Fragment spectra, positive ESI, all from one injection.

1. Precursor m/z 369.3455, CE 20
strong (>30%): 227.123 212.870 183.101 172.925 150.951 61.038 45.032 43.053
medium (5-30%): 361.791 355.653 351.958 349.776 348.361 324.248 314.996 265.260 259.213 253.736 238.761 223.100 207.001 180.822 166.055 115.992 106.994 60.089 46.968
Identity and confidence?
Low-mass fragments fit 45.032 C2H5O+, 43.053 C3H7+. RT = 29.1 min

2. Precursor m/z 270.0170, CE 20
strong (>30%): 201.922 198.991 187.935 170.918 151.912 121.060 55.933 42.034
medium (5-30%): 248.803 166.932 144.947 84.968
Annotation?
Reads as inorganic or metal-containing ion. The spectrum may be mixed. RT = 29.1 min

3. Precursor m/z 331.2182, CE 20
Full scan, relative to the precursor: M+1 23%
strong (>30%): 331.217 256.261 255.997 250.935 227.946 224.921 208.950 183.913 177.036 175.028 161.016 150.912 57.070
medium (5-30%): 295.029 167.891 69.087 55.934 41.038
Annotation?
Low-mass fragments fit 57.070 C4H9+, 41.038 C3H5+. RT = 29.1 min

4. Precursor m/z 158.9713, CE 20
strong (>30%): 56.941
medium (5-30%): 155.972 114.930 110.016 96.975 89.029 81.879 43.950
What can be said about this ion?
Reads as inorganic or metal-containing ion. RT = 29.1 min

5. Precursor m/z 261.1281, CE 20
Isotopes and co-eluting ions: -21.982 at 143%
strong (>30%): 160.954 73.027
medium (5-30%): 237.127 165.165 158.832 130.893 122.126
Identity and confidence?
Ion formula C10H22NaO6+; adduct and structure open. This ion alone may not settle the call. Some main peaks are unassigned, so the spectrum may be mixed. RT = 29.1 min

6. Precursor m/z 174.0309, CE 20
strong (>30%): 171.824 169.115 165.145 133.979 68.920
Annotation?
Reads as inorganic or metal-containing ion. RT = 29.2 min

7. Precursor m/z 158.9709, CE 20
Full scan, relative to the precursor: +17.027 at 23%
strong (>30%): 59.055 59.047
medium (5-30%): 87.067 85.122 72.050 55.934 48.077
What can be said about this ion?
Reads as inorganic or metal-containing ion. A better scan would help confirm this. RT = 29.2 min

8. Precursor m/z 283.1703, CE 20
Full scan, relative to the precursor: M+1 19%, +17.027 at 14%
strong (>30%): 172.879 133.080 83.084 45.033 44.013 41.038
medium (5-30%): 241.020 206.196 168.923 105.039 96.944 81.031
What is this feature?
Low-mass fragments fit 83.084 C6H11+, 45.033 C2H5O+, 41.038 C3H5+. RT = 29.2 min

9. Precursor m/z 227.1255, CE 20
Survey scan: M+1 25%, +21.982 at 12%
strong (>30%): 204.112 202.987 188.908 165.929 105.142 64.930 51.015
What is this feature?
Best ion formula, uncertain: C12H19O4+. A better scan would help confirm this. Some main peaks are unassigned, so the spectrum may be mixed. RT = 29.2 min

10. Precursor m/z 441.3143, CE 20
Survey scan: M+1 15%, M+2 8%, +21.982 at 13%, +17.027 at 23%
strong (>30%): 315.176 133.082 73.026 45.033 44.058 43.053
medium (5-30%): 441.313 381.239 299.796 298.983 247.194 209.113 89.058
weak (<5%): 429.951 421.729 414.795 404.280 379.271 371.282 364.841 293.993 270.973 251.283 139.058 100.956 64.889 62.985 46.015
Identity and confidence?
Low-mass fragments fit 89.058 C4H9O2+, 45.033 C2H5O+, 43.053 C3H7+. RT = 29.2 min

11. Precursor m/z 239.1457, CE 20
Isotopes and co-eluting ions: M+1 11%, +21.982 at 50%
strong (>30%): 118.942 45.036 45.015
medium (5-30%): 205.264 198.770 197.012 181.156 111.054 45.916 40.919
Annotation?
Ion formula C10H23O6+; adduct and structure open. A better scan would help confirm this. Some main peaks are unassigned, so the spectrum may be mixed. RT = 29.2 min

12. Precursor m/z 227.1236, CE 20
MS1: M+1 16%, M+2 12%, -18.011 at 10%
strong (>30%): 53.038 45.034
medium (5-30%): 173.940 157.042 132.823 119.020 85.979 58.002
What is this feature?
Best ion formula, uncertain: C12H19O4+. A better scan would help confirm this. RT = 29.2 min.
Assigned peaks: 53.038: C4H5+; 45.034: C2H5O+
Chance of each structure for C12H18O4 [M+H]+: Dibutyl squarate, CCCCOc1c(OCCCC)c(=O)c1=O (20%); CCCCOC(=O)C1=CC(=O)CC(C)(C)O1 (3%); something else (77%)

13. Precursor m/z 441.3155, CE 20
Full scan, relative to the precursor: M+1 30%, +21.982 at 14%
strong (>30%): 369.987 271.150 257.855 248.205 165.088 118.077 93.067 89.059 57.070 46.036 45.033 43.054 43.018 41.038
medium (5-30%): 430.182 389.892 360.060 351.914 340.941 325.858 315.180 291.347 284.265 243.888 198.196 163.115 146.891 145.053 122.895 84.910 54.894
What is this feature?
Low-mass fragments fit 89.059 C4H9O2+, 57.070 C4H9+, 45.033 C2H5O+, 43.054 C3H7+, 43.018 C2H3O+, 41.038 C3H5+. RT = 29.2 min

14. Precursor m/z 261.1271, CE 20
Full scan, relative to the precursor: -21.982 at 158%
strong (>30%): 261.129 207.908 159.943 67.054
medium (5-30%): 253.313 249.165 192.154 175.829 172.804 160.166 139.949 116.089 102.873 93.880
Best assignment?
Best ion formula, uncertain: C10H22NaO6+. This ion alone may not settle the call. Some main peaks are unassigned, so the spectrum may be mixed. RT = 29.2 min

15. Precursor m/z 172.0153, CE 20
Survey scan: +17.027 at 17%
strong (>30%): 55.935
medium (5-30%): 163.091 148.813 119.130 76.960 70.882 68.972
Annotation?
Reads as inorganic or metal-containing ion. RT = 29.2 min

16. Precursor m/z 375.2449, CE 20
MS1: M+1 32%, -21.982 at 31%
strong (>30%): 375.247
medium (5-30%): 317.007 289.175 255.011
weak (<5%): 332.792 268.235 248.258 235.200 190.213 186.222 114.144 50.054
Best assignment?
Best ion formula, uncertain: C21H36NaO4+. This ion alone may not settle the call. RT = 29.2 min

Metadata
Organism: Homo sapiens
Mass spectrometer: Bruker TIMS tof MS
Extract: untreated raw urine
Material: urine
This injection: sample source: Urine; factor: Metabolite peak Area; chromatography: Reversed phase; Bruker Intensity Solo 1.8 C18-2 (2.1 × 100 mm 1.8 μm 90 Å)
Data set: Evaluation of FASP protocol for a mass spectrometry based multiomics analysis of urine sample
